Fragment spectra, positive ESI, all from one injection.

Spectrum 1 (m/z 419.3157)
54.9228 = 4
57.0705 = 50 (C4H9+)
71.0861 = 100 (C5H11+)
85.1015 = 47 (C6H13+)
102.9742 = 4
149.0234 = 90 (C8H5O3+)
202.7949 = 4
224.2023 = 6
Call: Ion C26H43O4+, likely [M+H]+ of C26H42O4; structure open. Class: Benzene and substituted derivatives. Confidence 0.98. tR 1.9 min.
Ranked candidates for C26H42O4 [M+H]+: Diisononyl phthalate, CC(C)CCCCCCOC(=O)c1ccccc1C(=O)OCCCCCCC(C)C 0.30; Bis(3,5,5-trimethylhexyl) phthalate, CC(CCOC(=O)c1ccccc1C(=O)OCCC(C)CC(C)(C)C)CC(C)(C)C 0.05; bis(2,4-dimethylheptyl) benzene-1,2-dicarboxylate, CCCC(C)CC(C)COC(=O)c1ccccc1C(=O)OCC(C)CC(C)CCC 0.03; other 0.62

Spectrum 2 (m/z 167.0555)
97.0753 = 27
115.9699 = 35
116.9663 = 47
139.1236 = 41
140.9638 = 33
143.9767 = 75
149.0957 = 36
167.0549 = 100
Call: Likely inorganic or metal-containing ion. This scan alone may not settle the call. Confidence 0.78. tR 1.8 min.

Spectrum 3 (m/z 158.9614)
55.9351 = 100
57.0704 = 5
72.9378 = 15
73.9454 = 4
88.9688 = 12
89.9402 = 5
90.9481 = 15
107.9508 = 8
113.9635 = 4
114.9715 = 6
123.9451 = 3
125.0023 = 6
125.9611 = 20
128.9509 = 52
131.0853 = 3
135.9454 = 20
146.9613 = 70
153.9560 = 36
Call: Likely inorganic or metal-containing ion. Confidence 0.80. tR 1.9 min.

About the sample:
Mass spectrometer: Q Exactive HF
This injection: method: C18 LC-MS positive mode, Q Exactive HF, DDA; run type: blank
Project: Botrytis-Bacillus - Interaction
